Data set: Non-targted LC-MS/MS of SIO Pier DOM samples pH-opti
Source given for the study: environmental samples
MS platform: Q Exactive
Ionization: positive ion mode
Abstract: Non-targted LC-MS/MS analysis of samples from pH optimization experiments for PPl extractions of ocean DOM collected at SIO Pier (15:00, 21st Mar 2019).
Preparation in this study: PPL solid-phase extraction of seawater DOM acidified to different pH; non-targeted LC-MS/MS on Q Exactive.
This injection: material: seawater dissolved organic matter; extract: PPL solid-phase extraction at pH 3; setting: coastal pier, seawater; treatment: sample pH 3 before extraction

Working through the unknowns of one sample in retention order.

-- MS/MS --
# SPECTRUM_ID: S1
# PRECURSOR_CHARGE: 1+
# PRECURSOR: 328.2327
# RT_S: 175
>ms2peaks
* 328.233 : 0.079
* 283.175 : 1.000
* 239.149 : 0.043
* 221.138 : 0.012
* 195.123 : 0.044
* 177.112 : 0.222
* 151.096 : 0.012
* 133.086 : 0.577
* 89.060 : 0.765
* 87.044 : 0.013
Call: Tentatively CCOCCOCCOCCOCCOCCOCCO (C14H30O7, [M+NH4]+). Confidence 0.63.
Chance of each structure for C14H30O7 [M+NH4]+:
  0.63 CCOCCOCCOCCOCCOCCOCCO
  0.37 not listed
Peak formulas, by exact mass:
  328.233 precursor
  283.175 C12H27O7+
  239.149 C10H23O6+
  195.123 C8H19O5+
  177.112 C8H17O4+
  133.086 C6H13O3+
  89.060 C4H9O2+

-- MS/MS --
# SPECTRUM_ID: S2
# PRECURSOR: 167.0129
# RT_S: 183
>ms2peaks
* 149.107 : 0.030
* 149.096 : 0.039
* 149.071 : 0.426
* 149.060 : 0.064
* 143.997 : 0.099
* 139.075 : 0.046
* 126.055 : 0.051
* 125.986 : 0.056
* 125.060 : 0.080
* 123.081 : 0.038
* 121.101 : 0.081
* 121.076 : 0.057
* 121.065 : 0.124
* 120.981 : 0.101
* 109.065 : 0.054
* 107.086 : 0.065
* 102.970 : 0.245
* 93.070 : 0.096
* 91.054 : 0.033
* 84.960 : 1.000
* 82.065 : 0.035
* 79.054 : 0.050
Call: Probably not a sample metabolite as such: calcium adduct ion, CaC5H7N2O2+. This scan alone may not settle the call. Confidence 0.82.

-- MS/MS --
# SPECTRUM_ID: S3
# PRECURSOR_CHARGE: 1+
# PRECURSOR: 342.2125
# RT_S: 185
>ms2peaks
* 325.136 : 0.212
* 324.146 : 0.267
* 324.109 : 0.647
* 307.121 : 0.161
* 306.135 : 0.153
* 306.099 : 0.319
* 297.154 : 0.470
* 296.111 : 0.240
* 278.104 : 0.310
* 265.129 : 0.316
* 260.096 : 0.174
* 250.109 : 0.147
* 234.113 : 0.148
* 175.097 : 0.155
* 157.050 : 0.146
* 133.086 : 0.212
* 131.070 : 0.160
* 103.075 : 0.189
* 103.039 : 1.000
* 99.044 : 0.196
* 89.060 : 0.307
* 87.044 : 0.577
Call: C14H32NO8+; most likely C14H28O8 as [M+NH4]+. No structure assigned.

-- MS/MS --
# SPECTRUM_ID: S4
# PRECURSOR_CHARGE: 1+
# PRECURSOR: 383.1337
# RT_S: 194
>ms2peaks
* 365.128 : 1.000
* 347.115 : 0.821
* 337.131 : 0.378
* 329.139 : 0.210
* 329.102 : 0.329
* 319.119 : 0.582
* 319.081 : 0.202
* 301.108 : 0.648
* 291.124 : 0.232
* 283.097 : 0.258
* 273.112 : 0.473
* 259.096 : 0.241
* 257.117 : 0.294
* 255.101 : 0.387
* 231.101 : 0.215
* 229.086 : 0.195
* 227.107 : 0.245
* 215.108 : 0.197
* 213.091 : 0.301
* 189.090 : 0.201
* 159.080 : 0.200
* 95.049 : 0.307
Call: Neutral losses: 3 H2O to 329.102. Small ions: 95.049 C6H7O+. Formula: undetermined. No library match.

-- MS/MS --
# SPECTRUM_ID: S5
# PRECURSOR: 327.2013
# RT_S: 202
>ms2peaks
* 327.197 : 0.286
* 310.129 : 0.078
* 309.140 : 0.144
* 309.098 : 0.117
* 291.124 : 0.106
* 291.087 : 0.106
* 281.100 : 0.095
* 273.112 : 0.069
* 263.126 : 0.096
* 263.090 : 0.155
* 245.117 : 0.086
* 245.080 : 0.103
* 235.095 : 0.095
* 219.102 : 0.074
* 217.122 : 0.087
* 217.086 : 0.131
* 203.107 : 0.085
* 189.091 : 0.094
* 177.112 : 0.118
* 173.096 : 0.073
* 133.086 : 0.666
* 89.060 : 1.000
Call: [M+H]+ of C14H30O8; a weak lead is heptaethylene glycol, OCCOCCOCCOCCOCCOCCOCCO or something close to it. Confidence 0.69.
Chance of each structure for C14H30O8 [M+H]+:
  0.14 heptaethylene glycol, OCCOCCOCCOCCOCCOCCOCCO
  0.86 not listed
Peak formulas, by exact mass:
  327.197 precursor
  177.112 C8H17O4+
  173.096 C12H13O+
  133.086 C6H13O3+
  89.060 C4H9O2+

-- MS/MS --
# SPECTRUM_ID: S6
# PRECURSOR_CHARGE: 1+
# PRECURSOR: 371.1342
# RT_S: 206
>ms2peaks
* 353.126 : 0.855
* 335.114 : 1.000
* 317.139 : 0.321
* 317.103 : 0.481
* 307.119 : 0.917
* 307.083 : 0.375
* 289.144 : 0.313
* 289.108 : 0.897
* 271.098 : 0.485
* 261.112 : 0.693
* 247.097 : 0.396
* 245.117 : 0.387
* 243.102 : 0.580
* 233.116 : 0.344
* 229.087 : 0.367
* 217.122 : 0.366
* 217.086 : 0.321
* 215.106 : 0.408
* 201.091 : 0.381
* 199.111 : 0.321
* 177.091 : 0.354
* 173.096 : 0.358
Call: C17H23O9+; most likely C17H22O9 as [M+H]+. No structure assigned. Confidence 0.96.
Peak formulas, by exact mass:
  261.112 C15H17O4+
  247.097 C14H15O4+
  245.117 C15H17O3+
  243.102 C15H15O3+
  233.116 C14H17O3+
  229.087 C14H13O3+
  217.122 C14H17O2+
  217.086 C13H13O3+
  215.106 C14H15O2+
  201.091 C13H13O2+
  199.111 C14H15O+
  177.091 C11H13O2+
  173.096 C12H13O+

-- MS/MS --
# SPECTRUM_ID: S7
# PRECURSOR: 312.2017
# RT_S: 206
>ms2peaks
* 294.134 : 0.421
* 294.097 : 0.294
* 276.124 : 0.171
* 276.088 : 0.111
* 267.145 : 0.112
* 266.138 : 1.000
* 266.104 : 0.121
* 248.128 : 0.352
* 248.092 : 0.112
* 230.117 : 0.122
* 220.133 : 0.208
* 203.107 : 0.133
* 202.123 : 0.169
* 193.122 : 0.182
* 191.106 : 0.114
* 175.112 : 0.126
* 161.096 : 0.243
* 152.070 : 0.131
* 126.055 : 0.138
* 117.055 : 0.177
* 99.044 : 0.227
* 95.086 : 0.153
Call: Ion formula C13H30NO7+; adduct and structure open. This scan alone may not settle the call.

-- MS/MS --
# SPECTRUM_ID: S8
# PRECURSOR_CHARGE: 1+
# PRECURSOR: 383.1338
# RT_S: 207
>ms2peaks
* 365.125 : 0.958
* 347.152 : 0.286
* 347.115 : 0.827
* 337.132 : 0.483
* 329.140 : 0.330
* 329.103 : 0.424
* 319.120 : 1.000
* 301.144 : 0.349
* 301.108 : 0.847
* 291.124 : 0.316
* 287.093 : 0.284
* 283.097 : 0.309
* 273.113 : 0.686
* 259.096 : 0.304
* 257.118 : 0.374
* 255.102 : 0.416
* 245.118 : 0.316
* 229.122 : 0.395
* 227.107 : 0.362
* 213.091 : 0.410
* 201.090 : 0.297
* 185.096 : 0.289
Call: C18H23O9+; most likely C18H22O9 as [M+H]+. No structure assigned.

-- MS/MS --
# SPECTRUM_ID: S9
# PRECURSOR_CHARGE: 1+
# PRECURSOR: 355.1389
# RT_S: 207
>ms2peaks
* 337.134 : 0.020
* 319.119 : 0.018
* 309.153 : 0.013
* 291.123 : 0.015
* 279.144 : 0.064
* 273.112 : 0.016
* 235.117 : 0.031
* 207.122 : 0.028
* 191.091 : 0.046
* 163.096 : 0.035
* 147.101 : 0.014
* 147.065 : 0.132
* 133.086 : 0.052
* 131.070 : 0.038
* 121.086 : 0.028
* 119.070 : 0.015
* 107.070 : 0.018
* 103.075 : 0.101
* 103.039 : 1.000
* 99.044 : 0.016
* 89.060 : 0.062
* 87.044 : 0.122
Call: C17H23O8+; most likely C17H22O8 as [M+H]+. No structure assigned. This scan alone may not settle the call. Confidence 0.85.
Peak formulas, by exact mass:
  191.091 C8H15O5+
  147.065 C6H11O4+
  133.086 C6H13O3+
  103.075 C5H11O2+
  103.039 C4H7O3+
  89.060 C4H9O2+
  87.044 C4H7O2+

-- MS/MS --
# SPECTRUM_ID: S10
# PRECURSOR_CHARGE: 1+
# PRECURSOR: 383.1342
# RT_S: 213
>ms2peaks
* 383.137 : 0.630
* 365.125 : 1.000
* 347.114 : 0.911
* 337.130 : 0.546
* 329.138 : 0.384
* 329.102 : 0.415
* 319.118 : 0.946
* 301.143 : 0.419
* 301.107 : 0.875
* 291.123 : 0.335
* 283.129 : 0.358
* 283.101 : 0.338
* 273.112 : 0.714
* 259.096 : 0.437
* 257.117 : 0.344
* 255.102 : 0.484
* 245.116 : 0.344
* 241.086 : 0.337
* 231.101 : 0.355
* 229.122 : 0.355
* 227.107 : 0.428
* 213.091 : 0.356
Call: Neutral losses: 2 H2O to 347.114, 3 H2O to 329.102, CH2O2 + H2O to 319.118. Candidate ion formulas, none certain: C19H27O4S2+ (74% of fragment height); C19H19N4O5+ (77% of fragment height). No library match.

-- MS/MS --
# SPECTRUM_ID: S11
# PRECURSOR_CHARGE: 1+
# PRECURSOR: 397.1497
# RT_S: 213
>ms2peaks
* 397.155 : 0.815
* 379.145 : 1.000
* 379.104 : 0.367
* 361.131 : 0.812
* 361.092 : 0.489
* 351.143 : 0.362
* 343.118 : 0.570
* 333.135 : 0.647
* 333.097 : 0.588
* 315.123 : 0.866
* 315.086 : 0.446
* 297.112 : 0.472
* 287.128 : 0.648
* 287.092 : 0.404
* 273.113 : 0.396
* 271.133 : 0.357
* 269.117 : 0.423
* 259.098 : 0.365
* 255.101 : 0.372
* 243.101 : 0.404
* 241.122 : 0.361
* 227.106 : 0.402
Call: Neutral losses: CH2O2 to 351.143, 3 H2O to 343.118. Formula: undetermined. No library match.

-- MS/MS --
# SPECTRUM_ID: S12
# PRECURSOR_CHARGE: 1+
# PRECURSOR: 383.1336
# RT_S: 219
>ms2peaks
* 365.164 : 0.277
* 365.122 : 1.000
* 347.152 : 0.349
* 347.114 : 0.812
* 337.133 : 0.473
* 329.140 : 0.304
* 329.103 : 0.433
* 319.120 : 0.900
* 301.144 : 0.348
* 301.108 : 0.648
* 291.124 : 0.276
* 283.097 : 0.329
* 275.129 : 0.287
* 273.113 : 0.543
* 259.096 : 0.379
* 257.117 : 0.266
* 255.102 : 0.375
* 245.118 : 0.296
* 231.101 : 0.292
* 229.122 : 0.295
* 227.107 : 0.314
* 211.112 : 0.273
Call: Neutral losses: H2O to 365.122, 3 H2O to 329.103. Formula: undetermined. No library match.

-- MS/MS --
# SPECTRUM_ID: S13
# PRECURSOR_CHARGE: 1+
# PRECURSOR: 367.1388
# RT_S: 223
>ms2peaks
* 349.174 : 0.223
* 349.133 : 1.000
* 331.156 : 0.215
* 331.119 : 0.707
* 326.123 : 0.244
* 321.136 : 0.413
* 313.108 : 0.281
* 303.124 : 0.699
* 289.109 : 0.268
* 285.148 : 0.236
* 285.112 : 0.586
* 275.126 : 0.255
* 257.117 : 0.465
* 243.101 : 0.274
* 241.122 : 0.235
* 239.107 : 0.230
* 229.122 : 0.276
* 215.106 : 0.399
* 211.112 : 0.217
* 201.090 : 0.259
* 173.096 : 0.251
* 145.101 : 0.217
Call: Neutral losses: 3 H2O to 313.108, CH2O2 + H2O to 303.124. Small ions: 145.101 C11H13+. Formula: undetermined. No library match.

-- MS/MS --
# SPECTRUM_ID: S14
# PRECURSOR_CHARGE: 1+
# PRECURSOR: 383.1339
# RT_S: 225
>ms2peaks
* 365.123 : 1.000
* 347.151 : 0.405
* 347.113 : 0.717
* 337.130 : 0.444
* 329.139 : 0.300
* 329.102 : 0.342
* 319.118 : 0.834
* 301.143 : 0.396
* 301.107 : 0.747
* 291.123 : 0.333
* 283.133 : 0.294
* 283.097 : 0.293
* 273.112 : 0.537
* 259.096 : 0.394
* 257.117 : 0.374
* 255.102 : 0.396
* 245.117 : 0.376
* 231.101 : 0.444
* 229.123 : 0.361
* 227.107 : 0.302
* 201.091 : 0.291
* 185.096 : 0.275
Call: Neutral losses: H2O to 365.123, 2 H2O to 347.113, 3 H2O to 329.102, CH2O2 + H2O to 319.118. Candidate ion formulas, none certain: C19H27O4S2+ (78% of fragment height). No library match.

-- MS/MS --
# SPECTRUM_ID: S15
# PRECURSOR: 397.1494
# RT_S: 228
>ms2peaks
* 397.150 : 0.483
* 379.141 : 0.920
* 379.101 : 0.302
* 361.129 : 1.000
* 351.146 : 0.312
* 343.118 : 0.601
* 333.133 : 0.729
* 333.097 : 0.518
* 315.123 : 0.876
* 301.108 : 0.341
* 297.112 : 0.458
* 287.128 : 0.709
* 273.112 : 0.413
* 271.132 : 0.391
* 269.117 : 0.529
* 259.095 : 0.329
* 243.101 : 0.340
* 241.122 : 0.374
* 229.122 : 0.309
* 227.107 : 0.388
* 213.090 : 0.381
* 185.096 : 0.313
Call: C19H25O9+; most likely C19H24O9 as [M+H]+. No structure assigned. Confidence 0.97.
Peak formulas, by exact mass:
  397.150 precursor
  343.118 C19H19O6+
  333.133 C18H21O6+
  333.097 C17H17O7+
  315.123 C18H19O5+
  301.108 C17H17O5+
  297.112 C18H17O4+
  287.128 C17H19O4+
  273.112 C16H17O4+
  271.132 C17H19O3+
  269.117 C17H17O3+
  259.095 C15H15O4+
  243.101 C15H15O3+
  241.122 C16H17O2+
  229.122 C15H17O2+
  227.107 C15H15O2+
  213.090 C14H13O2+
  185.096 C13H13O+
